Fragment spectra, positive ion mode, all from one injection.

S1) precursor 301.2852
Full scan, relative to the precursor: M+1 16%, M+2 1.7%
m=301.2849 i=34 C17H37N2O2+ precursor
m=242.2378 i=21
m=241.2350 i=162
m=240.2322 i=999 C15H30NO+ (loss of C2H7NO)
m=136.9404 i=28
m=104.9925 i=25
Call: Likely lauramidopropyl dimethylamine oxide, CCCCCCCCCCCC(=O)NCCC[N+](C)(C)[O-] or a close isomer (C17H36N2O2, [M+H]+). Observed at 253 s. Energy setting: 30.
Ranked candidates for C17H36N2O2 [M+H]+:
lauramidopropyl dimethylamine oxide, CCCCCCCCCCCC(=O)NCCC[N+](C)(C)[O-] 76%
something else 24%

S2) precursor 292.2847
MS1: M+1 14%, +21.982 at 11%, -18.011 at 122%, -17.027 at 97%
m=290.2692 i=679
m=221.1173 i=344
m=181.2041 i=237
m=141.0417 i=255
m=112.8961 i=312
m=107.0708 i=999 C4H11O3+
m=89.0606 i=811
m=71.0868 i=372 C5H11+
m=66.9222 i=191
m=57.0709 i=409 C4H9+
Call: Likely 2-(2-dodecoxyethoxy)ethanol, CCCCCCCCCCCCOCCOCCO or a close isomer (C16H34O3, [M+NH4]+). This scan alone may not settle the call. Observed at 262 s. Energy setting: 30.
Ranked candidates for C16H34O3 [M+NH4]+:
2-(2-dodecoxyethoxy)ethanol, CCCCCCCCCCCCOCCOCCO 71%
2-[2-(10-methylundecoxy)ethoxy]ethanol, CC(C)CCCCCCCCCOCCOCCO 3%
something else 26%

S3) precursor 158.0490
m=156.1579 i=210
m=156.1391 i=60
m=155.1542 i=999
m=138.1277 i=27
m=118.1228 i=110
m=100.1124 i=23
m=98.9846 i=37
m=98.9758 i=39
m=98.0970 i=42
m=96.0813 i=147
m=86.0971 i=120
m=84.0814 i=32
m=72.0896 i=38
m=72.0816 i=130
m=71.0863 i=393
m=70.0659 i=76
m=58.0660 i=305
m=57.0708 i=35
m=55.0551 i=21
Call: Unknown. The spectrum may be mixed. Observed at 254 s. Energy setting: 30.

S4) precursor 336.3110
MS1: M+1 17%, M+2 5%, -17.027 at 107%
m=274.3448 i=107
m=179.8594 i=109
m=151.0964 i=284 C6H15O4+
m=133.0863 i=218
m=126.0672 i=93
m=98.8630 i=105
m=92.0750 i=94
m=89.0602 i=999
m=85.1017 i=236 C6H13+
m=85.0625 i=85
m=71.0864 i=264 C5H11+
m=57.0707 i=241 C4H9+
Call: Likely Triethylene Glycol Monododecyl Ether, CCCCCCCCCCCCOCCOCCOCCO or a close isomer (C18H38O4, [M+NH4]+). Likely class: Organooxygen compounds. Observed at 266 s. Energy setting: 30.
Ranked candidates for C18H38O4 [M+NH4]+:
Triethylene Glycol Monododecyl Ether, CCCCCCCCCCCCOCCOCCOCCO 76%
2-[2-[2-(10-methylundecoxy)ethoxy]ethoxy]ethanol, CC(C)CCCCCCCCCOCCOCCOCCO 3%
something else 21%

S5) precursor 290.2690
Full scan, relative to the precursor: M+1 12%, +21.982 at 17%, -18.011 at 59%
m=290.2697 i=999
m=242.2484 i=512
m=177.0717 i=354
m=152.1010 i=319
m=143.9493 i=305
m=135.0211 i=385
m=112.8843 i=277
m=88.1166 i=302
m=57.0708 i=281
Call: Best ion formula, uncertain: C16H36NO3+. Some main peaks are unassigned, so the spectrum may be mixed. Observed at 255 s. Energy setting: 30.

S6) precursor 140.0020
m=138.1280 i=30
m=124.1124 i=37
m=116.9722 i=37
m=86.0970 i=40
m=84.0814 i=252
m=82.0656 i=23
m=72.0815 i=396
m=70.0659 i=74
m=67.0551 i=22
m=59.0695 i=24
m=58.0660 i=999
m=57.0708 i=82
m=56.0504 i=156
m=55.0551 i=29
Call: No confident match or formula. The spectrum may be mixed. Observed at 261 s. Energy setting: 30.

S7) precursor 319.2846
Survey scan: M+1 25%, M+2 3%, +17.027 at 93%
m=144.1411 i=120
m=136.9402 i=141
m=110.1030 i=159
m=89.0605 i=999
m=85.1019 i=199 C6H13+
m=84.1189 i=120
m=77.9592 i=124
m=71.0862 i=311 C5H11+
m=58.0000 i=100
m=57.0709 i=287 C4H9+
Call: Likely Triethylene Glycol Monododecyl Ether, CCCCCCCCCCCCOCCOCCOCCO or a close isomer (C18H38O4, [M+H]+). Likely class: Organooxygen compounds. Observed at 266 s. Energy setting: 30.
Ranked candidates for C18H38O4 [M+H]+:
Triethylene Glycol Monododecyl Ether, CCCCCCCCCCCCOCCOCCOCCO 73%
something else 27%

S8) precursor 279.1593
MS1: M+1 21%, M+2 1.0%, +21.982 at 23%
m=194.9940 i=30
m=177.0434 i=48
m=176.9831 i=94
m=176.0226 i=44
m=175.9857 i=30
m=167.0341 i=28
m=158.9720 i=41
m=158.0122 i=34
m=153.9672 i=36
m=150.0269 i=70
m=149.0235 i=999 C8H5O3+
m=146.1546 i=36
m=135.9571 i=25
m=131.8992 i=24
m=116.9862 i=57
m=104.9929 i=79
m=98.9758 i=236
m=95.0860 i=41 C7H11+
m=92.0768 i=40
m=62.0607 i=21
m=57.0708 i=242 C4H9+
m=52.9999 i=21
Call: Tentatively MEHP, CCCCC(CC)COC(=O)c1ccccc1C(=O)O (C16H22O4, [M+H]+). Likely class: Benzene and substituted derivatives. Observed at 267 s. Energy setting: 30.
Ranked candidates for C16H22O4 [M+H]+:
MEHP, CCCCC(CC)COC(=O)c1ccccc1C(=O)O 54%
Dibutyl phthalate, CCCCOC(=O)c1ccccc1C(=O)OCCCC 8%
Octyl hydrogen phthalate, CCCCCCCCOC(=O)c1ccccc1C(=O)O 6%
Diisobutyl phthalate, CC(C)COC(=O)c1ccccc1C(=O)OCC(C)C 4%
something else 28%

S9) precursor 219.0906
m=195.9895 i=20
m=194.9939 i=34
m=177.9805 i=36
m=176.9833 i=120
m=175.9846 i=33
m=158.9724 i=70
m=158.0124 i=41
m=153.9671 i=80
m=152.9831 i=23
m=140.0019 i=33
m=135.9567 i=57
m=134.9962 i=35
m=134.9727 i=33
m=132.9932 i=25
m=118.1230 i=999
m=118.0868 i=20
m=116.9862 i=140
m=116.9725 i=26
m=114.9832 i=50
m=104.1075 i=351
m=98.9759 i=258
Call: Fragments with one fitting formula: 118.1230 C6H16NO+, 104.1075 C5H14NO+. Possible markers: 104.1075 (choline). The spectrum may be mixed. Observed at 250 s. Energy setting: 30.

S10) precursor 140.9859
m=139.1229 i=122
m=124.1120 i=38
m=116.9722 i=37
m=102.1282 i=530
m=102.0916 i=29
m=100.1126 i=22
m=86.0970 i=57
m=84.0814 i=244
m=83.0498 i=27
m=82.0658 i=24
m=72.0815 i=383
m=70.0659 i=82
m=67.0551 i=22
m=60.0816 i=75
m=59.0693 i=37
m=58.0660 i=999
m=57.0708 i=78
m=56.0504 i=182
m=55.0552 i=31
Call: Unassigned. The spectrum may be mixed. Observed at 259 s. Energy setting: 30.

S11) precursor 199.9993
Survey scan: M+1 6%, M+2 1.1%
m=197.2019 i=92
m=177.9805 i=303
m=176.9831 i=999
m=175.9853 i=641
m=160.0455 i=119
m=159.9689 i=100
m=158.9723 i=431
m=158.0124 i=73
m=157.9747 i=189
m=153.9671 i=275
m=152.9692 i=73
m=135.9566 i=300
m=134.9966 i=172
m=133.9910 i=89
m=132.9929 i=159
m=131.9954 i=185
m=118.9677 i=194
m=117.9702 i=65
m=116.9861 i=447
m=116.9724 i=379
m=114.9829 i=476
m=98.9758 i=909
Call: Likely inorganic or metal-containing ion. Observed at 251 s. Energy setting: 30.

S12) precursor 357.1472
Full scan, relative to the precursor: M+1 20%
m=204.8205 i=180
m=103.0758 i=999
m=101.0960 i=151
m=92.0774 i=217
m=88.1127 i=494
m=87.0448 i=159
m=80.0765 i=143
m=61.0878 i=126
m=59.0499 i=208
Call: Fragments with one fitting formula: 103.0758 C5H11O2+, 101.0960 C6H13O+, 88.1127 C5H14N+, 87.0448 C4H7O2+. Candidate ion formulas, none certain: C16H25N2O5S+ (54% of fragment height). Observed at 266 s. Energy setting: 30.

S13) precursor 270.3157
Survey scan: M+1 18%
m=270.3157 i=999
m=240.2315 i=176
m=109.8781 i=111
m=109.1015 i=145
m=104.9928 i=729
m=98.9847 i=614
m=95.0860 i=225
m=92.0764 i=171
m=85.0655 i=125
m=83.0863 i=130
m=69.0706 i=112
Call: Best ion formula, uncertain: C18H40N+. This scan alone may not settle the call. Some main peaks are unassigned, so the spectrum may be mixed. Observed at 266 s. Energy setting: 30.

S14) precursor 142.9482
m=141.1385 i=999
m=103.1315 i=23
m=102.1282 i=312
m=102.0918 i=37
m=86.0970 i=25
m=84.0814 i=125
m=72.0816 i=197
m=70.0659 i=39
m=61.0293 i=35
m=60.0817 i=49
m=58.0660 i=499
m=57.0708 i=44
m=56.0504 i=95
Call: Unassigned. The spectrum may be mixed. Observed at 252 s. Energy setting: 30.

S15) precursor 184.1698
m=184.1697 i=249 C11H22NO+ precursor
m=181.1702 i=119
m=160.0456 i=146
m=142.1227 i=181 C8H16NO+ (loss of C3H6)
m=142.0351 i=336
m=125.1075 i=255
m=124.1121 i=244 C8H14N+ (loss of C3H8O)
m=124.0241 i=83
m=119.0191 i=446
m=118.9680 i=108
m=116.9862 i=243
m=113.1077 i=152
m=101.0088 i=94
m=100.1126 i=959 C6H14N+ (loss of C5H8O)
m=98.9759 i=418
m=98.0969 i=251 C6H12N+ (loss of C5H10O)
m=86.0970 i=999 C5H12N+ (loss of C6H10O)
m=84.0813 i=328 C5H10N+
m=71.0864 i=703 C5H11+
m=69.0707 i=189 C5H9+
m=58.0660 i=100 C3H8N+
m=57.0708 i=204 C4H9+
Call: Ion C11H22NO+, likely [M+H]+ of C11H21NO; structure open. The spectrum may be mixed. Observed at 253 s. Energy setting: 30.

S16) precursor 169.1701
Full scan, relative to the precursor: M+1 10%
m=169.1699 i=999 C10H21N2+ precursor
m=167.1543 i=39
m=142.1311 i=24
m=141.1274 i=171
m=127.1230 i=18 C7H15N2+ (loss of C3H6)
m=123.1170 i=157 C9H15+ (loss of CH6N2)
m=112.1127 i=32 C7H14N+ (loss of C3H7N)
m=111.0921 i=153 C6H11N2+ (loss of C4H10)
m=110.0967 i=46 C7H12N+ (loss of C3H9N)
m=100.1125 i=176 C6H14N+ (loss of C4H7N)
m=99.0921 i=26 C5H11N2+ (loss of C5H10)
m=98.0972 i=29 C6H12N+ (loss of C4H9N)
m=89.0716 i=45
m=86.0971 i=178 C5H12N+ (loss of C5H9N)
m=84.0815 i=53 C5H10N+ (loss of C5H11N)
m=83.0862 i=64 C6H11+ (loss of C4H10N2)
m=72.0816 i=174 C4H10N+ (loss of C6H11N)
m=72.0452 i=35
m=71.0863 i=199 C5H11+ (loss of C5H10N2)
m=70.0659 i=49 C4H8N+ (loss of C6H13N)
m=57.0709 i=20 C4H9+
m=55.0552 i=23 C4H7+
Call: Best ion formula, uncertain: C10H21N2+. Observed at 265 s. Energy setting: 30.

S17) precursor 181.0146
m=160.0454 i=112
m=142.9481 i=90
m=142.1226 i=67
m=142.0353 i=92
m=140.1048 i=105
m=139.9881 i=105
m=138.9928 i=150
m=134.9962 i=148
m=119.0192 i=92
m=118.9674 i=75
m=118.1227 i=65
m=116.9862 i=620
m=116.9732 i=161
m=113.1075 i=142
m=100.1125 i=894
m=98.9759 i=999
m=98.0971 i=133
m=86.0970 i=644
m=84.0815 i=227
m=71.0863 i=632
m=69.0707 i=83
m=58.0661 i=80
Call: No confident match or formula. The spectrum may be mixed. Observed at 253 s. Energy setting: 30.

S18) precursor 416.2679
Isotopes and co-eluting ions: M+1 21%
m=319.2861 i=303 C18H39O4+ (loss of H3NO3S)
m=151.0969 i=919 C6H15O4+
m=133.0860 i=395 C6H13O3+
m=92.0763 i=197
m=89.0604 i=999 C4H9O2+
m=85.1018 i=167 C6H13+
m=71.0863 i=325 C5H11+
m=57.0707 i=157 C4H9+
Call: Tentatively 2-[2-(2-dodecoxyethoxy)ethoxy]ethyl hydrogen sulfate, CCCCCCCCCCCCOCCOCCOCCOS(=O)(=O)O or a related isomer (C18H38O7S, [M+NH4]+). Likely class: Organic sulfuric acids and derivatives. Observed at 266 s. Energy setting: 30.
Ranked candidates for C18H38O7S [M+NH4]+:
2-[2-(2-dodecoxyethoxy)ethoxy]ethyl hydrogen sulfate, CCCCCCCCCCCCOCCOCCOCCOS(=O)(=O)O 68%
something else 32%

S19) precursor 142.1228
m=142.1236 i=73 C8H16NO+ precursor
m=139.1227 i=56
m=124.1124 i=38
m=116.9723 i=34
m=113.0965 i=22
m=103.1315 i=42
m=102.1281 i=545
m=102.0918 i=68 C5H12NO+ (loss of C3H4)
m=86.0970 i=49 C5H12N+ (loss of C3H4O)
m=84.0814 i=248 C5H10N+ (loss of C3H6O)
m=83.0497 i=35
m=72.0815 i=352 C4H10N+ (loss of C4H6O)
m=70.0659 i=78 C4H8N+ (loss of C4H8O)
m=67.0551 i=22
m=61.0293 i=61
m=60.0817 i=87 C3H10N+ (loss of C5H6O)
m=59.0694 i=39
m=58.0660 i=999 C3H8N+ (loss of C5H8O)
m=57.0708 i=83 C4H9+ (loss of C4H7NO)
m=56.0504 i=163 C3H6N+ (loss of C5H10O)
m=55.0552 i=31
Call: Ion C8H16NO+, likely [M+H]+ of C8H15NO; structure open. The spectrum may be mixed. Observed at 262 s. Energy setting: 30.

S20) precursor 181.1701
m=181.1700 i=205 C11H21N2+ precursor
m=160.0453 i=107
m=142.1226 i=79
m=142.0350 i=123
m=141.1389 i=66 C8H17N2+ (loss of C3H4)
m=140.1045 i=103
m=139.9879 i=79
m=138.9928 i=96
m=137.0298 i=67
m=134.9963 i=139
m=119.0191 i=166
m=118.9677 i=74
m=116.9861 i=488
m=116.9729 i=148
m=113.1077 i=182 C6H13N2+ (loss of C5H8)
m=100.1125 i=837 C6H14N+ (loss of C5H7N)
m=98.9758 i=999
m=98.0969 i=116 C6H12N+ (loss of C5H9N)
m=86.0971 i=704 C5H12N+ (loss of C6H9N)
m=84.0815 i=203 C5H10N+ (loss of C6H11N)
m=71.0863 i=612 C5H11+
m=57.0707 i=82 C4H9+
Call: Best ion formula, uncertain: C11H21N2+. The spectrum may be mixed. Observed at 259 s. Energy setting: 30.

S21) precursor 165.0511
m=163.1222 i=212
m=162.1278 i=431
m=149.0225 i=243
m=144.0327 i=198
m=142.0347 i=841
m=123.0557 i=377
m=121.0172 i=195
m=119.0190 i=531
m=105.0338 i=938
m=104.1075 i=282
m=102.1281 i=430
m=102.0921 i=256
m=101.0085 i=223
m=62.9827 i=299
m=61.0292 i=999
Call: Unknown. The spectrum may be mixed. Observed at 253 s. Energy setting: 30.

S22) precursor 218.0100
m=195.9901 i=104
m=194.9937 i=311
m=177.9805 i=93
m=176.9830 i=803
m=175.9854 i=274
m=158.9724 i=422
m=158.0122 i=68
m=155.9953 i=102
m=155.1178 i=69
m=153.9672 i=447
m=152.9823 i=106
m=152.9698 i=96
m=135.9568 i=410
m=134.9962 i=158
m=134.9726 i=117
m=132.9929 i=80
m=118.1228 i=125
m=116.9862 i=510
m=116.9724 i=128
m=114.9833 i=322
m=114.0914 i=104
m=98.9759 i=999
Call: Likely inorganic or metal-containing ion. The spectrum may be mixed. Observed at 250 s. Energy setting: 30.

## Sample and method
Source: Homo sapiens
Acquired on: Thermo Q Exactive Orbitrap
Sample metadata: strain: mobilized peripheral blood CD34+ cells; material: cultured cells; chromatography: Reversed phase; ACQUITY UPLC HSS T3 (150 x 2.1mm,1.8um); group: mPB-CD34+
Dataset: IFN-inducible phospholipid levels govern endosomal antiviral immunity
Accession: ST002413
